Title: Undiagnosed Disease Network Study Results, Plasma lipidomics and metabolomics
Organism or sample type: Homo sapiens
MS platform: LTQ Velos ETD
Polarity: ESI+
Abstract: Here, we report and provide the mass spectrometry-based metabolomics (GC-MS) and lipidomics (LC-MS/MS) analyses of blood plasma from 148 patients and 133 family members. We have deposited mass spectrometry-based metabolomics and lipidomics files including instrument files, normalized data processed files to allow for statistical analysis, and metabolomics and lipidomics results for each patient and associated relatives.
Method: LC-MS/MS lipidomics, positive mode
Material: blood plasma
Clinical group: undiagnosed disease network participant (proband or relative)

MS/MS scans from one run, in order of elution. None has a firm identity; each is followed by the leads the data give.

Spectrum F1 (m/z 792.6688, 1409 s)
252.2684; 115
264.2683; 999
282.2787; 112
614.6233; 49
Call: Likely the lipid HexCer 42:2;O2 (C48H91NO8, [M+H-H2O]+). Estimated probability 0.82.
Fragment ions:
- 614.6233 C42H80NO+ loss of C6H10O6
- 282.2787 C18H36NO+
- 264.2683 C18H34N+
- 252.2684 C17H34N+

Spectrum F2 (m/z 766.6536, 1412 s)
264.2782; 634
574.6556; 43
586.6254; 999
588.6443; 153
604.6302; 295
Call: C46H88NO7+; most likely C46H89NO8 as [M+H-H2O]+. No structure assigned. This scan alone may not settle the call. Estimated probability 0.92.
Fragment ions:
- 588.6443 C41H82N+ loss of C5H6O7
- 586.6254 C41H80N+ loss of C5H8O7

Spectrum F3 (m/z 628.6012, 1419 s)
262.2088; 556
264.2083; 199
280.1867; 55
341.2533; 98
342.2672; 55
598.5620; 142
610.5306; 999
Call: The ion is C42H78NO2+. This scan alone may not settle the call. Much of the strong signal is not assigned to this ion.

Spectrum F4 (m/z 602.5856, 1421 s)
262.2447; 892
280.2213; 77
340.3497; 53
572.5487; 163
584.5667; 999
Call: The ion is C40H76NO2+. This scan alone may not settle the call.

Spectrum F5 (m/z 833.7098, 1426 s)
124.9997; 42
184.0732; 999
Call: A weak lead: PC O-39:1, C47H94NO7P, [M+NH4]+. This scan alone may not settle the call. Estimated probability 0.67.
Fragment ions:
- 184.0732 C5H15NO4P+
- 124.9997 C2H6O4P+

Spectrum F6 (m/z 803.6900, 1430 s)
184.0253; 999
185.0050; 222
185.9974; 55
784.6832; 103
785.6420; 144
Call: Best ion formula, uncertain: C46H94N2O6P+. What was isolated is the M+2 isotope of that ion.

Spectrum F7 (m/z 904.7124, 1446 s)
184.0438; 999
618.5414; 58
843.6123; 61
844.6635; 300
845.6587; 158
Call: Best ion formula, uncertain: C54H99NO7P+. This scan alone may not settle the call. Estimated probability 0.75.

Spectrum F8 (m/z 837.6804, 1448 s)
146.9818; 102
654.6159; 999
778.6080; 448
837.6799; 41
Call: Likely the lipid SM 42:1;O2 (C47H95N2O6P, [M+Na]+). Estimated probability 0.83.
Fragment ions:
- 837.6799 C47H95N2NaO6P+ (precursor)
- 778.6080 C44H86NNaO6P+ loss of C3H9N
- 146.9818 C2H5NaO4P+

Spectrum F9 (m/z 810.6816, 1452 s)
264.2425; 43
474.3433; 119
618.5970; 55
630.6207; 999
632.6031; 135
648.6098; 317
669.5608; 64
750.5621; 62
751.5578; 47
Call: The ion is C48H92NO8+. This scan alone may not settle the call.

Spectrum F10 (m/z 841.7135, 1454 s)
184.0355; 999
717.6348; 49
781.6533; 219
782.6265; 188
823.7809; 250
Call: Best ion formula, uncertain: C49H98N2O6P+. This scan alone may not settle the call.

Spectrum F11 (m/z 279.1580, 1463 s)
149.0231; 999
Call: C16H23O4+; most likely C16H22O4 as [M+H]+. No structure assigned. Class: Benzene and substituted derivatives. Estimated probability 0.77.
Chance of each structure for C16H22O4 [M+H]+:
- Dibutyl phthalate, CCCCOC(=O)c1ccccc1C(=O)OCCCC: 0.27
- Diisobutyl phthalate, CC(C)COC(=O)c1ccccc1C(=O)OCC(C)C: 0.06
- Octyl hydrogen phthalate, CCCCCCCCOC(=O)c1ccccc1C(=O)O: 0.06
- none of these: 0.61
Fragment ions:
- 149.0231 C8H5O3+ loss of C8H18O

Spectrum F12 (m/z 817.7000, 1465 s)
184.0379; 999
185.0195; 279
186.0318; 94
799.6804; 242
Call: Best ion formula, uncertain: C47H96N2O6P+. What was isolated is the M+2 isotope of that ion.

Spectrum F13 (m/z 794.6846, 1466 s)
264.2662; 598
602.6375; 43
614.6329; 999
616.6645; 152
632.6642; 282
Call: The ion is C48H92NO7+. This scan alone may not settle the call.

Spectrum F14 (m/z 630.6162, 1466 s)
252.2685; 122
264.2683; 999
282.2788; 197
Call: A weak lead: Cer 42:2;O2, C42H81NO3, [M+H-H2O]+. Estimated probability 0.67.
Fragment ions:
- 282.2788 C18H36NO+
- 264.2683 C18H34N+
- 252.2685 C17H34N+

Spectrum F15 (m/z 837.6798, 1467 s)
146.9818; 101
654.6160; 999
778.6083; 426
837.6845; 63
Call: Likely the lipid SM 42:1;O2 (C47H95N2O6P, [M+Na]+). Estimated probability 0.83.
Fragment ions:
- 837.6845 C47H95N2NaO6P+ (precursor)
- 778.6083 C44H86NNaO6P+ loss of C3H9N
- 146.9818 C2H5NaO4P+

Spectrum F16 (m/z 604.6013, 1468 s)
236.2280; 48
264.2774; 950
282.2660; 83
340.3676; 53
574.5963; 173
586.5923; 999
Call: Likely the lipid Cer 40:1;O2 (C40H79NO3, [M+H-H2O]+).
